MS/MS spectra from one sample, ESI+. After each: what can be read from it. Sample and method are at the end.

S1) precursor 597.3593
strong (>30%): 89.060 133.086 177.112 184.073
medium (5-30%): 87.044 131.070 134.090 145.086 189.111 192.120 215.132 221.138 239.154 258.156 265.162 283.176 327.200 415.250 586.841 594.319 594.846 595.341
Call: Small ions: 145.086 C7H13O3+, 133.086 C6H13O3+, 131.070 C6H11O3+, 89.060 C4H9O2+, 87.044 C4H7O2+. Commonly read as 133.086 (polyethylene glycol unit), 89.060 (polyethylene glycol unit), though other structures fit. Retention time: 3.3 min.

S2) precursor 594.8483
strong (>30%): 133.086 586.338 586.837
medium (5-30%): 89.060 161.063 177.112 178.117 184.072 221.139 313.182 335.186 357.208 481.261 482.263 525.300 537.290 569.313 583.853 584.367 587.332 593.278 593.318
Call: Small ions: 133.086 C6H13O3+, 89.060 C4H9O2+. Commonly read as 133.086 (polyethylene glycol unit), 89.060 (polyethylene glycol unit), though other structures fit. Retention time: 3.3 min.

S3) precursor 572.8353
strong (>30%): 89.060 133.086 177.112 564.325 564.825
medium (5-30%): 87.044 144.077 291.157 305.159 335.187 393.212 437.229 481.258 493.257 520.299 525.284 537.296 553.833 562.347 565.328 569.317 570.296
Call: Small ions: 133.086 C6H13O3+, 89.060 C4H9O2+, 87.044 C4H7O2+. Commonly read as 133.086 (polyethylene glycol unit), 89.060 (polyethylene glycol unit), though other structures fit. Retention time: 3.3 min.

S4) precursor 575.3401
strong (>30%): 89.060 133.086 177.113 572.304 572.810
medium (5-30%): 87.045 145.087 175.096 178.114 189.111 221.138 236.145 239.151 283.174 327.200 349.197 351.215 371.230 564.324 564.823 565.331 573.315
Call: Small ions: 133.086 C6H13O3+, 89.060 C4H9O2+. Commonly read as 133.086 (polyethylene glycol unit), 89.060 (polyethylene glycol unit), though other structures fit. Retention time: 3.3 min.

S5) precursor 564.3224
strong (>30%): 89.060 [C4H9O2+] 133.086 [C6H13O3+] 177.113 525.287 564.321 [precursor]
medium (5-30%): 87.045 144.080 145.086 [C7H13O3+] 181.050 [C9H9O4+] 215.127 [C11H19O4+] 222.139 [C17H18+•] 247.133 [C15H19O3+] 305.145 335.178 383.234 393.198 437.234 [C24H37O5S+] 459.285 481.257 553.329 561.289 562.307
Call: Ion formula probably C27H50NO9S+. The call may need more than this one scan. Retention time: 3.3 min.

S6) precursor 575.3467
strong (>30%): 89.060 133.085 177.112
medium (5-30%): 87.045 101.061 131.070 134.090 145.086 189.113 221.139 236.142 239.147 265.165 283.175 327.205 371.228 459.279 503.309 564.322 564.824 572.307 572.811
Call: Small ions: 145.086 C7H13O3+, 89.060 C4H9O2+, 87.045 C4H7O2+. Commonly read as 89.060 (polyethylene glycol unit), though other structures fit. Retention time: 3.3 min.

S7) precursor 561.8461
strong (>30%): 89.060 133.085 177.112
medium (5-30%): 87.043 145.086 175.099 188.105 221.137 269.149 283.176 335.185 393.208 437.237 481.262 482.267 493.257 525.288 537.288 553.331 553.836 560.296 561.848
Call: Small ions: 145.086 C7H13O3+, 89.060 C4H9O2+, 87.043 C4H7O2+. Commonly read as 89.060 (polyethylene glycol unit), though other structures fit. Retention time: 3.3 min.

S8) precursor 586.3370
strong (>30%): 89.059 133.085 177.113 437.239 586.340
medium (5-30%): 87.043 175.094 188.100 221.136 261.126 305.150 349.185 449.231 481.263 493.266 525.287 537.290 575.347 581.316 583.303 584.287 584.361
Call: Small ions: 89.059 C4H9O2+, 87.043 C4H7O2+. Commonly read as 89.059 (polyethylene glycol unit), though other structures fit. Retention time: 3.3 min.
